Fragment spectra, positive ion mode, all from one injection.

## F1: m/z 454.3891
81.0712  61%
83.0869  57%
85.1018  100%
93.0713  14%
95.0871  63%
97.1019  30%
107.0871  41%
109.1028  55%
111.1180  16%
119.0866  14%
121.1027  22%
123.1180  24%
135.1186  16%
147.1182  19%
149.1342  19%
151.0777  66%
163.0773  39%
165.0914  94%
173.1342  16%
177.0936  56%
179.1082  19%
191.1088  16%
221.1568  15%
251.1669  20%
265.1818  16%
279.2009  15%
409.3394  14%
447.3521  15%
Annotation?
Tentative composition C27H52NO4+. Much of the strong signal is not assigned to this ion. Retention time: 353 s.

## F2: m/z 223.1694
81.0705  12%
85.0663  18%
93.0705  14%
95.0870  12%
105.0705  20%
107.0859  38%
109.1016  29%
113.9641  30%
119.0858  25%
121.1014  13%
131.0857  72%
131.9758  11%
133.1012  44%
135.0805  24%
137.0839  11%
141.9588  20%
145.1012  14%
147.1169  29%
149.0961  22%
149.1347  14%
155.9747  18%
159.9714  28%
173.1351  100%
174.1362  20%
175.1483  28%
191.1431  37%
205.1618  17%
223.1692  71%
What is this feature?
Ion formula C14H23O2+; adduct and structure open. Retention time: 353 s.

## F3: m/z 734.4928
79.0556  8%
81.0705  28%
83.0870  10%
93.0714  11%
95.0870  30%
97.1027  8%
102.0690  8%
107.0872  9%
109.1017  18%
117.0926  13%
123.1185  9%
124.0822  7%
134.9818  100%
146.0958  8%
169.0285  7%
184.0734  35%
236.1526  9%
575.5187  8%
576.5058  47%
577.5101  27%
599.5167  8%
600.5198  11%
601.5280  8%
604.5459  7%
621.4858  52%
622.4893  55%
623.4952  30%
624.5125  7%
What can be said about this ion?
Fragments with one fitting formula: 109.1017 C8H13+, 81.0705 C6H9+. No formula scored well. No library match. Retention time: 356 s.

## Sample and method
Species: Zea mays
MS platform: Q-Exactive
Method: Q-Exactive LC-MS/MS
Health: healthy
Project: 3D-Maize I
Tags: Maize, Metabolomics, LC-MS/MS
